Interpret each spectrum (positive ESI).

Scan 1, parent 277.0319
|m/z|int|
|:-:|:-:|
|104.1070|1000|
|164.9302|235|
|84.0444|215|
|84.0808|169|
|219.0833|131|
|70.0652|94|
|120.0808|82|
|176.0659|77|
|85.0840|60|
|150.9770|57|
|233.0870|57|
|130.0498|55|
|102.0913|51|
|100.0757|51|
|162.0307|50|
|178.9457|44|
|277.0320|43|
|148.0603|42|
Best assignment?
Reads as inorganic or metal-containing ion. This scan alone may not settle the call. Estimated probability 0.78. Retention time: 0.4 min.

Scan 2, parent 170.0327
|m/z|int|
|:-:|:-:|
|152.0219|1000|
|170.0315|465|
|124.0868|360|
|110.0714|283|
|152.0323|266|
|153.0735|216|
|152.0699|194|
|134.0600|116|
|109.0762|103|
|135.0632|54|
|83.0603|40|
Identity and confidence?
The ion is C4H9KN3O2+. This ion alone may not settle the call. Retention time: 0.4 min.

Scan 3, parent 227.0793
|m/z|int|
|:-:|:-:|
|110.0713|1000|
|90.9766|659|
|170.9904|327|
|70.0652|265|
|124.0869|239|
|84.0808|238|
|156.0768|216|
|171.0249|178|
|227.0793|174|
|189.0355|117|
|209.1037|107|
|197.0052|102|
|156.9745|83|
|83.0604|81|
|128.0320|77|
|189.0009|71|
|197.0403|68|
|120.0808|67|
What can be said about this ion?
Best ion formula, uncertain: C8H16KN2O3+. This ion alone may not settle the call. Retention time: 0.4 min.

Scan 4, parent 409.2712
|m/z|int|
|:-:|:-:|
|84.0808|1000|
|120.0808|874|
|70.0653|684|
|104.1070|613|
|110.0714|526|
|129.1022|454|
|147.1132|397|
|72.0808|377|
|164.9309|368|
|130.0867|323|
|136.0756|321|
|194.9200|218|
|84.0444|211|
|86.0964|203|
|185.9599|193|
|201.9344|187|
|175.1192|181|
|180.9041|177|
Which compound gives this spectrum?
By mass alone: 147.1132 C6H15N2O2+, 136.0756 C8H10NO+, 130.0867 C6H12NO2+, 129.1022 C6H13N2O+, 120.0808 C8H10N+, 110.0714 C5H8N3+, 104.1070 C5H14NO+, 86.0964 C5H12N+, 84.0808 C5H10N+, 84.0444 C4H6NO+, 72.0808 C4H10N+, 70.0653 C4H8N+. Commonly read as 136.0756 (tyrosine immonium), 120.0808 (phenylalanine immonium), 110.0714 (histidine immonium), though other structures fit. Formula: undetermined. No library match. Retention time: 0.4 min.

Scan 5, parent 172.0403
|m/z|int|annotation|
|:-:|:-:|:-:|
|172.0405|1000|C5H11NNaO2S+ (precursor)|
|70.0652|422|C4H8N+ (loss of CH3NaO2S)|
|126.1278|316||
|114.0547|178|C5H8NO2+ (loss of H3NaS)|
|84.0808|158|C5H10N+ (loss of HNaO2S)|
|72.0808|122|C4H10N+ (loss of CHNaO2S)|
|154.0199|73||
|154.0857|72||
|147.1132|55||
|68.0494|50|C4H6N+ (loss of CH5NaO2S)|
|126.0917|47||
|58.0652|35|C3H8N+ (loss of C2H3NaO2S)|
|130.0865|34||
|98.0963|34||
|94.9412|31||
Identity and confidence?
Tentatively Methionine, CSCCC(N)C(=O)O (C5H11NO2S, [M+Na]+). Estimated probability 0.61. Retention time: 0.4 min.
Structure candidates for C5H11NO2S [M+Na]+, most likely first: 0.61 Methionine, CSCCC(N)C(=O)O; 0.39 not listed

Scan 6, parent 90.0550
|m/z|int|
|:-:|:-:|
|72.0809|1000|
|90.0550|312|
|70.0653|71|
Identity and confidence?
The ion is C3H8NO2+. Some main peaks are unassigned, so the spectrum may be mixed. Retention time: 0.4 min.

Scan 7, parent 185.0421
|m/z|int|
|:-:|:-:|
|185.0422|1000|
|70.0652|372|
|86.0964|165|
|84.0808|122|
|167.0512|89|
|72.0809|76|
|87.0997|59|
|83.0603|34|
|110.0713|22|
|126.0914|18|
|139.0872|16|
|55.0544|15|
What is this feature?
Formula: undetermined. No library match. Retention time: 0.4 min.

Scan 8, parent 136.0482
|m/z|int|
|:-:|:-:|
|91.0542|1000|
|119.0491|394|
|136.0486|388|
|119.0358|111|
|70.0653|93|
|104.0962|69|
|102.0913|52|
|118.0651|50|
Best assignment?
The ion is C4H7N3NaO+. This ion alone may not settle the call. Retention time: 0.4 min.

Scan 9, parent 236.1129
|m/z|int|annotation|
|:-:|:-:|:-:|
|138.0550|1000|C7H8NO2+ (loss of C2H10O4)|
|126.0550|636|C6H8NO2+ (loss of C3H10O4)|
|84.0444|448|C4H6NO+ (loss of C5H12O5)|
|144.0655|347|C6H10NO3+ (loss of C3H8O3)|
|204.0868|244|C8H14NO5+ (loss of CH4O)|
|186.0761|234|C8H12NO4+ (loss of CH6O2)|
|96.0444|204|C5H6NO+ (loss of C4H12O5)|
|70.0652|191|C4H8N+ (loss of C5H10O6)|
|168.0655|167|C8H10NO3+ (loss of CH8O3)|
|84.0808|163|C5H10N+ (loss of C4H8O6)|
|98.0601|153|C5H8NO+ (loss of C4H10O5)|
|60.0447|89|C2H6NO+ (loss of C7H12O5)|
|72.0808|84|C4H10N+ (loss of C5H8O6)|
|129.1023|77||
|97.0284|68|C5H5O2+ (loss of C4H13NO4)|
|109.0284|53|C6H5O2+ (loss of C3H13NO4)|
|81.0336|41|C5H5O+ (loss of C4H13NO5)|
Which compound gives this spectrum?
[M+H]+ of C9H17NO6; probably Methyl 2-acetamido-2-deoxy-glucopyranoside, COC1OC(CO)C(O)C(O)C1NC(C)=O or a near isomer. Class: Organooxygen compounds. Estimated probability 0.83. Retention time: 0.4 min.
Structure candidates for C9H17NO6 [M+H]+, most likely first: 0.29 Methyl 2-acetamido-2-deoxy-glucopyranoside, COC1OC(CO)C(O)C(O)C1NC(C)=O; 0.04 COC1OC(CO)C(O)C(NC(C)=O)C1O; 0.03 COC1OC(C(O)CO)C(O)C1NC(C)=O; 0.64 not listed

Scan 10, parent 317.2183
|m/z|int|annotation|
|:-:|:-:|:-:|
|86.0964|1000|C5H12N+|
|84.0808|972|C5H10N+|
|317.2189|904|C14H29N4O4+ (precursor)|
|143.1179|633|C7H15N2O+ (loss of C7H14N2O3)|
|147.1128|545|C6H15N2O2+ (loss of C8H14N2O2)|
|130.0863|517|C6H12NO2+ (loss of C8H17N3O2)|
|129.1022|378|C6H13N2O+ (loss of C8H16N2O3)|
|169.9858|271||
|72.0808|139|C4H10N+|
|219.0830|90||
|70.0652|82|C4H8N+|
|75.0553|81|C2H7N2O+|
|204.1344|61|C8H18N3O3+ (loss of C6H11NO)|
|171.1129|59|C8H15N2O2+ (loss of C6H14N2O2)|
|84.0444|48|C4H6NO+|
Identity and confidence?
Tentatively isoleucylglycyllysine, CCC(C)C(N)C(=O)NCC(=O)NC(CCCCN)C(=O)O or a related isomer (C14H28N4O4, [M+H]+). Class: Polypeptides. Estimated probability 0.51. Retention time: 0.4 min.
Structure candidates for C14H28N4O4 [M+H]+, most likely first: 0.09 leucylglycyllysine, CC(C)CC(N)C(=O)NCC(=O)NC(CCCCN)C(=O)O; 0.07 isoleucylglycyllysine, CCC(C)C(N)C(=O)NCC(=O)NC(CCCCN)C(=O)O; 0.04 glycylisoleucyllysine, CCC(C)C(NC(=O)CN)C(=O)NC(CCCCN)C(=O)O; 0.80 not listed

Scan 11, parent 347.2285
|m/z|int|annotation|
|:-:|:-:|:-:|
|84.0808|1000|C5H10N+|
|347.2293|979|C15H31N4O5+ (precursor)|
|173.1286|625|C8H17N2O2+ (loss of C7H14N2O3)|
|147.1129|605|C6H15N2O2+|
|86.0964|577|C5H12N+|
|130.0863|472|C6H12NO2+|
|129.1023|395|C6H13N2O+|
|72.0809|217|C4H10N+|
|60.0447|161|C2H6NO+|
|128.1070|141|C7H14NO+|
|84.0444|116|C4H6NO+|
|87.0553|114|C3H7N2O+|
|199.9908|111||
|74.0601|90|C3H8NO+|
|136.0620|85||
|70.0652|84|C4H8N+|
|201.1239|67|C9H17N2O3+ (loss of C6H14N2O2)|
|137.0660|56||
Annotation?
Tentatively serylisoleucyllysine, CCC(C)C(NC(=O)C(N)CO)C(=O)NC(CCCCN)C(=O)O or a related isomer (C15H30N4O5, [M+H]+). Class: Polypeptides. Estimated probability 0.52. Retention time: 0.4 min.
Structure candidates for C15H30N4O5 [M+H]+, most likely first: 0.13 isoleucylseryllysine, CCC(C)C(N)C(=O)NC(CO)C(=O)NC(CCCCN)C(=O)O; 0.09 Leu-Ser-Lys, CC(C)CC(N)C(=O)NC(CO)C(=O)NC(CCCCN)C(=O)O; 0.06 serylisoleucyllysine, CCC(C)C(NC(=O)C(N)CO)C(=O)NC(CCCCN)C(=O)O; 0.05 serylleucyllysine, CC(C)CC(NC(=O)C(N)CO)C(=O)NC(CCCCN)C(=O)O; 0.67 not listed

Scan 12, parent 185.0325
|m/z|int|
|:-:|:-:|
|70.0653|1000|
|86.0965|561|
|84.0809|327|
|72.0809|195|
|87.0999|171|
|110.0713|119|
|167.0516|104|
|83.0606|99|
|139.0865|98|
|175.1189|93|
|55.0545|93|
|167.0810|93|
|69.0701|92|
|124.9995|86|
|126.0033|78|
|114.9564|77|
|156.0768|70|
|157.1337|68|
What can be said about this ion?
Formula: undetermined. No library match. Retention time: 0.4 min.

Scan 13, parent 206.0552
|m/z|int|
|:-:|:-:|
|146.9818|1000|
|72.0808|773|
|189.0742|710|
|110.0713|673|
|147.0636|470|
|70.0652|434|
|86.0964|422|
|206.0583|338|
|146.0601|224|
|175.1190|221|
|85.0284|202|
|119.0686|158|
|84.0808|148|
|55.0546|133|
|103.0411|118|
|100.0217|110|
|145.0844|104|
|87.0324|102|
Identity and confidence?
Best ion formula, uncertain: C5H14NNaO4P+. This scan alone may not settle the call. Retention time: 0.4 min.

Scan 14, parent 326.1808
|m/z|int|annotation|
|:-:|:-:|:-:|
|86.0965|1000|C5H12N+|
|132.1020|745|C6H14NO2+ (loss of C8H10N4O2)|
|110.0714|497|C5H8N3+|
|156.0769|186|C6H10N3O2+ (loss of C8H14N2O2)|
|326.1792|125|C14H24N5O4+ (precursor)|
|178.9457|73||
|70.0653|69|C4H8N+|
|84.0809|69|C5H10N+|
|104.1071|48|C5H14NO+|
|214.0063|44||
|258.0946|40||
Best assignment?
C14H24N5O4+; most likely C14H23N5O4 as [M+H]+. No structure assigned. This scan alone may not settle the call. Estimated probability 0.81. Retention time: 0.4 min.

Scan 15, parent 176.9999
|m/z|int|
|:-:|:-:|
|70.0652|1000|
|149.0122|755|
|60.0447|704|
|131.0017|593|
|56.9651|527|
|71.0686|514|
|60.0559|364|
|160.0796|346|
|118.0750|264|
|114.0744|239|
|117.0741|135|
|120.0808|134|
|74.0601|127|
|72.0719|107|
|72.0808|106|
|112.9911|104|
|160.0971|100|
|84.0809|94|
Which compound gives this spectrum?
Formula: undetermined. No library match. Retention time: 0.4 min.

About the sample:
Source: Mus musculus
MS platform: Q Exactive
Preparation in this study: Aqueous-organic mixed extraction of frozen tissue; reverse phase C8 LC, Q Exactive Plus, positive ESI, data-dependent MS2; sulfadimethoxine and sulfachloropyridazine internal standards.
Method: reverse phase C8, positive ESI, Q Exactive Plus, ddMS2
Time: 12 days post infection
Material: cecum tissue
Health: Chagas disease
Treatment: Trypanosoma cruzi infection
Study: Mice GIMap Large-Intestine Positive
